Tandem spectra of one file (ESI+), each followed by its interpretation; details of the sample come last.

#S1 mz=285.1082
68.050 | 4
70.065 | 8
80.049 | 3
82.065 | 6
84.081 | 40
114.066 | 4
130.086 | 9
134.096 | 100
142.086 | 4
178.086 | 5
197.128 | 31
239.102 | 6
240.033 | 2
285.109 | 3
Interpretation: Candidate ion formulas, none certain: C12H17N2O6+ (score 0.78, explains 89%). If right, neutral C12H16N2O6, [M+H]+. Under C12H17N2O6+: main product ions: 239.102 C11H15N2O4+, 197.128 C10H17N2O2+, 178.086 C10H12NO2+, 142.086 C7H12NO2+, 134.096 C9H12N+, 130.086 C6H12NO2+, 84.081 C5H10N+, 82.065 C5H8N+, 70.065 C4H8N+, 68.050 C4H6N+. Eluted at 3.2 min.

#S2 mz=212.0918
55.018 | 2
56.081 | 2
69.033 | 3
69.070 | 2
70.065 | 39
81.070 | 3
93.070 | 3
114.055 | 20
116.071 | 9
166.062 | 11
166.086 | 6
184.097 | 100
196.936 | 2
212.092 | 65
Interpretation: [M+H-H2O]+ of C10H15NO5; best candidate, uncertain: 1-(4-carboxybutanoyl)pyrrolidine-2-carboxylic acid, O=C(O)CCCC(=O)N1CCCC1C(=O)O. Class: Carboxylic acids and derivatives. Eluted at 3.2 min.
Peak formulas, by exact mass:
- 70.065 C4H8N+
- 114.055 C5H8NO2+ (loss of C5H6O2)
- 116.071 C5H10NO2+ (loss of C5H4O2)
- 166.062 C9H10O3+•
- 166.086 C9H12NO2+ (loss of CH2O2)
- 184.097 C9H14NO3+ (loss of CO)
- 212.092 C10H14NO4+ precursor
Chance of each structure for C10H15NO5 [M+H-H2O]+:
- 1-(4-carboxybutanoyl)pyrrolidine-2-carboxylic acid, O=C(O)CCCC(=O)N1CCCC1C(=O)O (0.66)
- something else (0.34)

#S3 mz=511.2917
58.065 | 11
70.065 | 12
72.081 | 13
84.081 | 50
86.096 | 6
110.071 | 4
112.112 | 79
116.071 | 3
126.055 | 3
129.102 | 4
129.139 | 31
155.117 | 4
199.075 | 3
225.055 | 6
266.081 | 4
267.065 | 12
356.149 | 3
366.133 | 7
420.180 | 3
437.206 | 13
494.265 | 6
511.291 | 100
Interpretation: Best ion formula, uncertain: C28H39N4O5+. This ion alone may not settle the call. Eluted at 3.2 min.
Peak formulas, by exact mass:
- 58.065 C3H8N+
- 70.065 C4H8N+
- 72.081 C4H10N+
- 84.081 C5H10N+
- 86.096 C5H12N+
- 110.071 C5H8N3+
- 112.112 C7H14N+
- 129.102 C6H13N2O+
- 129.139 C7H17N2+
- 155.117 C8H15N2O+
- 225.055 C14H9O3+
- 266.081 C16H12NO3+
- 267.065 C16H11O4+
- 356.149 C20H22NO5+
- 366.133 C21H20NO5+
- 437.206 C25H29N2O5+ (loss of C3H10N2)
- 494.265 C28H36N3O5+ (loss of NH3)
- 511.291 C28H39N4O5+ precursor

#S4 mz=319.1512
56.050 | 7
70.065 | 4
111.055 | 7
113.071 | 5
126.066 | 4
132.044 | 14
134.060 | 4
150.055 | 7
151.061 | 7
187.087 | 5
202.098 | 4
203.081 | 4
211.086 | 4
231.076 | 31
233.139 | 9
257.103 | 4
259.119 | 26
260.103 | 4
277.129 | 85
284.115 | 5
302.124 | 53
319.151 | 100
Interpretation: Best ion formula, uncertain: C14H19N6O3+. This scan alone may not settle the call. Eluted at 3.3 min.
Peak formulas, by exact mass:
- 56.050 C3H6N+
- 70.065 C4H8N+
- 111.055 C5H7N2O+
- 113.071 C5H9N2O+
- 126.066 C5H8N3O+
- 132.044 C8H6NO+
- 134.060 C8H8NO+
- 150.055 C8H8NO2+
- 151.061 C6H7N4O+
- 187.087 C11H11N2O+
- 202.098 C11H12N3O+
- 203.081 C11H11N2O2+
- 231.076 C12H11N2O3+ (loss of C2H8N4)
- 233.139 C12H17N4O+ (loss of C2H2N2O2)
- 257.103 C13H13N4O2+ (loss of CH6N2O)
- 259.119 C13H15N4O2+ (loss of CH4N2O)
- 260.103 C13H14N3O3+ (loss of CH5N3)
- 277.129 C13H17N4O3+ (loss of CH2N2)
- 284.115 C14H14N5O2+ (loss of H2O + NH3)
- 302.124 C14H16N5O3+ (loss of NH3)
- 319.151 C14H19N6O3+ precursor

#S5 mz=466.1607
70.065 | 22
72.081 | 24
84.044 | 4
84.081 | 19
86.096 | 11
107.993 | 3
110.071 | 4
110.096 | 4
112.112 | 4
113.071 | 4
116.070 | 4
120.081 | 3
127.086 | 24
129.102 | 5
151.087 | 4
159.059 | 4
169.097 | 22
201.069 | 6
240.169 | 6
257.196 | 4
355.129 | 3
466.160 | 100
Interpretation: Candidate ion formulas, none certain: C24H24N3O7+ (score 0.60, explains 93%); C25H28N3O2S2+ (score 0.09, explains 96%). If right, neutral C24H23N3O7, [M+H]+. Under C24H24N3O7+: fragments: 355.129 C19H19N2O5+, 201.069 C16H9+, 169.097 C8H13N2O2+, 151.087 C8H11N2O+, 129.102 C6H13N2O+, 127.086 C6H11N2O+, 120.081 C8H10N+, 116.070 C5H10NO2+, 113.071 C5H9N2O+, 112.112 C7H14N+, 110.096 C7H12N+, 110.071 C5H8N3+, 107.993 CH2NO5+, 86.096 C5H12N+, 84.081 C5H10N+, 84.044 C4H6NO+, 72.081 C4H10N+, 70.065 C4H8N+. Eluted at 3.3 min.

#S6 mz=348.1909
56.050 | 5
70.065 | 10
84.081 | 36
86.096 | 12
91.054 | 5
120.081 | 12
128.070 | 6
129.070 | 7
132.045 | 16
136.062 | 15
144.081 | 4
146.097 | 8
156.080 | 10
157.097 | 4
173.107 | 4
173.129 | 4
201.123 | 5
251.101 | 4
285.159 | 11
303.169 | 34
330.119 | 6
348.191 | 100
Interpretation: Best ion formula, uncertain: C18H26N3O4+. This ion alone may not settle the call. Eluted at 3.3 min.
Peak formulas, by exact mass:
- 56.050 C3H6N+
- 70.065 C4H8N+
- 84.081 C5H10N+
- 86.096 C5H12N+
- 91.054 C7H7+
- 120.081 C8H10N+
- 128.070 C6H10NO2+
- 129.070 C10H9+
- 132.045 C8H6NO+
- 144.081 C10H10N+
- 146.097 C10H12N+
- 156.080 C11H10N+
- 157.097 C7H13N2O2+
- 173.107 C11H13N2+
- 173.129 C8H17N2O2+
- 201.123 C9H17N2O3+
- 285.159 C17H21N2O2+ (loss of CH5NO2)
- 303.169 C17H23N2O3+ (loss of CH3NO)
- 348.191 C18H26N3O4+ precursor

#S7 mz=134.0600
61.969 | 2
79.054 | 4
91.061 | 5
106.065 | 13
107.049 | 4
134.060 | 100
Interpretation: Likely formula C8H7NO ([M+H]+, ion C8H8NO+). Eluted at 3.3 min.
Peak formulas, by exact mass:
- 79.054 C6H7+ (loss of C2HNO)
- 106.065 C7H8N+ (loss of CO)
- 107.049 C7H7O+ (loss of HCN)
- 134.060 C8H8NO+ precursor
Chance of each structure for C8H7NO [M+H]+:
- 2-Oxindole, O=C1Cc2ccccc2N1 (0.22)
- 1H-isoindol-4-ol, Oc1cccc2c1C=NC2 (0.06)
- 1-methyl-4-oxocyclohexa-2,5-diene-1-carbonitrile, CC1(C#N)C=CC(=O)C=C1 (0.03)
- something else (0.69)

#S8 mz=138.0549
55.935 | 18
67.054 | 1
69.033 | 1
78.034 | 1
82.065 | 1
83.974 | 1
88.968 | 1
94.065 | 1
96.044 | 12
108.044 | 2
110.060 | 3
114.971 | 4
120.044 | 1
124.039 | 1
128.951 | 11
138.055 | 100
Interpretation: Composition C7H8NO2+; not identified further. Eluted at 3.3 min.

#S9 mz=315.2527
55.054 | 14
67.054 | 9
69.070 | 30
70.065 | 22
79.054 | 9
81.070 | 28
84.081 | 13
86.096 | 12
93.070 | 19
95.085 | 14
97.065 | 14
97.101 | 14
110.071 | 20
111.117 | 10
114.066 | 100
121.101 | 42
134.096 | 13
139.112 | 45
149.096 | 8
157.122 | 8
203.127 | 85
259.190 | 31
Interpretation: Precursor loses C4H8 to 259.190. By mass alone: 157.122 C9H17O2+, 139.112 C9H15O+, 134.096 C9H12N+, 114.066 C4H8N3O+, 111.117 C8H15+, 110.071 C5H8N3+, 97.101 C7H13+, 97.065 C6H9O+, 95.085 C7H11+, 93.070 C7H9+, 86.096 C5H12N+, 84.081 C5H10N+, 81.070 C6H9+, 79.054 C6H7+, 70.065 C4H8N+, 69.070 C5H9+, 67.054 C5H7+, 55.054 C4H7+. Commonly read as 110.071 (histidine immonium), 70.065 (proline immonium), though other structures fit. Eluted at 3.3 min.

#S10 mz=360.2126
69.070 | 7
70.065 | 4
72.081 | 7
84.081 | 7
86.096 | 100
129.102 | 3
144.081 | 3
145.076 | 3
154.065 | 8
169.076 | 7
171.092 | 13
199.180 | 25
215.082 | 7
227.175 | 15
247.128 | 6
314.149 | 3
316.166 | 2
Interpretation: Likely formula C16H29N3O6 ([M+H]+, ion C16H30N3O6+). Eluted at 3.3 min.
Peak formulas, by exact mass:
- 69.070 C5H9+
- 72.081 C4H10N+
- 84.081 C5H10N+
- 86.096 C5H12N+
- 154.065 C11H8N+
- 169.076 C11H9N2+
- 171.092 C11H11N2+
- 199.180 C11H23N2O+
- 227.175 C12H23N2O2+
- 247.128 C10H19N2O5+
Chance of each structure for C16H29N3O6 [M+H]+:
- Ile-Ile-Asp, CCC(C)C(N)C(=O)NC(C(=O)NC(CC(=O)O)C(=O)O)C(C)CC (0.11)
- Ile-Leu-Asp, CCC(C)C(N)C(=O)NC(CC(C)C)C(=O)NC(CC(=O)O)C(=O)O (0.09)
- Leu-Ile-Asp, CCC(C)C(NC(=O)C(N)CC(C)C)C(=O)NC(CC(=O)O)C(=O)O (0.08)
- Leu-Leu-Asp, CC(C)CC(N)C(=O)NC(CC(C)C)C(=O)NC(CC(=O)O)C(=O)O (0.06)
- something else (0.66)

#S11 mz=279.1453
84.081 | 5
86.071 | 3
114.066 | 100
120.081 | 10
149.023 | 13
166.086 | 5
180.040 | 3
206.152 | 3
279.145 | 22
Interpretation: Likely CN(CC(=O)NC(Cc1ccccc1)C(=O)O)C(=N)N or a close isomer (C13H18N4O3, [M+H]+). Eluted at 3.4 min.
Peak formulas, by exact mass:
- 84.081 C5H10N+
- 114.066 C4H8N3O+
- 120.081 C8H10N+
- 149.023 C8H5O3+
- 166.086 C9H12NO2+
- 279.145 C13H19N4O3+ precursor
Chance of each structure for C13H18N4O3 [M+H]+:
- CN(CC(=O)NC(Cc1ccccc1)C(=O)O)C(=N)N (0.71)
- something else (0.29)

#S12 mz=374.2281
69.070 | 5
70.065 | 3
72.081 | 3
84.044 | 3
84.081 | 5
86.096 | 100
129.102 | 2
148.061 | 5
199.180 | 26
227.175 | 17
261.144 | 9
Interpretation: [M+H]+ of C17H31N3O6; a weak lead is Ile-Ile-Glu, CCC(C)C(N)C(=O)NC(C(=O)NC(CCC(=O)O)C(=O)O)C(C)CC or something close to it. Eluted at 3.4 min.
Peak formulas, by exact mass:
- 69.070 C5H9+
- 84.081 C5H10N+
- 86.096 C5H12N+
- 148.061 C5H10NO4+
- 199.180 C11H23N2O+
- 227.175 C12H23N2O2+
- 261.144 C11H21N2O5+
Chance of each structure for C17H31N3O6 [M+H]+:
- Ile-Ile-Glu, CCC(C)C(N)C(=O)NC(C(=O)NC(CCC(=O)O)C(=O)O)C(C)CC (0.17)
- Leu-Leu-Glu, CC(C)CC(N)C(=O)NC(CC(C)C)C(=O)NC(CCC(=O)O)C(=O)O (0.10)
- Ile-Leu-Glu, CCC(C)C(N)C(=O)NC(CC(C)C)C(=O)NC(CCC(=O)O)C(=O)O (0.07)
- Leu-Ile-Glu, CCC(C)C(NC(=O)C(N)CC(C)C)C(=O)NC(CCC(=O)O)C(=O)O (0.05)
- something else (0.61)

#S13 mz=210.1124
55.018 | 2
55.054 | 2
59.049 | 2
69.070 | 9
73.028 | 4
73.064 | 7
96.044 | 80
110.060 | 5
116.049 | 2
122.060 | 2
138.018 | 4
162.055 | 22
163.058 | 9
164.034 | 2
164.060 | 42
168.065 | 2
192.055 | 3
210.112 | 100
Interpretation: Best ion formula, uncertain: C11H16NO3+. Eluted at 3.4 min.
Peak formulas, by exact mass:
- 69.070 C5H9+
- 73.028 C3H5O2+
- 73.064 C4H9O+
- 96.044 C5H6NO+
- 110.060 C6H8NO+
- 138.018 C6H4NO3+ (loss of C5H12)
- 162.055 C9H8NO2+ (loss of C2H8O)
- 210.112 C11H16NO3+ precursor
Chance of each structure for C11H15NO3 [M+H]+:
- 2-(3-hydroxypyridin-1-ium-1-yl)-4-methylpentanoate, CC(C)CC(C(=O)[O-])[n+]1cccc(O)c1 (0.14)
- something else (0.86)

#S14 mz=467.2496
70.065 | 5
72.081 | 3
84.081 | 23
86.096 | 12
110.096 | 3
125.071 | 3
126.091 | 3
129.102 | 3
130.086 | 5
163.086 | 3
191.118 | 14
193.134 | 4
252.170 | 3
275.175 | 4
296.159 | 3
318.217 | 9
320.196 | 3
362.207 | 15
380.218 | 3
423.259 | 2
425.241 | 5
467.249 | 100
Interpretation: Best ion formula, uncertain: C22H35N4O7+. Class: Carboxylic acids and derivatives. Eluted at 3.4 min.
Peak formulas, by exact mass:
- 70.065 C4H8N+
- 72.081 C4H10N+
- 84.081 C5H10N+
- 86.096 C5H12N+
- 110.096 C7H12N+
- 125.071 C6H9N2O+
- 126.091 C7H12NO+
- 129.102 C6H13N2O+
- 130.086 C6H12NO2+
- 163.086 C9H11N2O+
- 191.118 C11H15N2O+
- 193.134 C11H17N2O+
- 252.170 C13H22N3O2+
- 275.175 C16H23N2O2+
- 296.159 C14H22N3O4+
- 318.217 C18H28N3O2+
- 320.196 C17H26N3O3+
- 362.207 C19H28N3O4+
- 380.218 C19H30N3O5+ (loss of C3H5NO2)
- 423.259 C21H35N4O5+ (loss of CO2)
- 467.249 C22H35N4O7+ precursor
Chance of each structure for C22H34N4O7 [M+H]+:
- CC(=O)NC(CCCCN=c1ccn(CCCCC(NC(C)=O)C(=O)O)c(C)c1O)C(=O)O (0.11)
- something else (0.89)

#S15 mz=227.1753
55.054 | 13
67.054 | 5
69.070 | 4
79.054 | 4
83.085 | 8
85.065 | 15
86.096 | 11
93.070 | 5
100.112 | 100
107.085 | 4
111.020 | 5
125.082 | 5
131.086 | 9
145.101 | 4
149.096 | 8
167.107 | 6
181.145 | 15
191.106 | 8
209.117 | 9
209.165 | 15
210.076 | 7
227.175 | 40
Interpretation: Best ion formula, uncertain: C12H23N2O2+. Eluted at 3.4 min.
Peak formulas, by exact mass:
- 55.054 C4H7+
- 67.054 C5H7+
- 79.054 C6H7+
- 83.085 C6H11+
- 85.065 C5H9O+
- 86.096 C5H12N+
- 93.070 C7H9+
- 100.112 C6H14N+
- 107.085 C8H11+
- 131.086 C10H11+ (loss of C2H12N2O2)
- 145.101 C11H13+ (loss of CH10N2O2)
- 149.096 C10H13O+ (loss of C2H10N2O)
- 167.107 C10H15O2+ (loss of C2H8N2)
- 209.165 C12H21N2O+ (loss of H2O)
- 227.175 C12H23N2O2+ precursor

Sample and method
Source: Mus musculus
Mass spectrometer: Q Exactive
Preparation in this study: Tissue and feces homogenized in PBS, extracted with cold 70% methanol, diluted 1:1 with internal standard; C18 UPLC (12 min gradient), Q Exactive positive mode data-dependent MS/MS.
Material: feces
Genotype: heterozygous Baat knockout
Extract: 70% methanol
Dataset: BAAT knockout mouse metabolome
Accession: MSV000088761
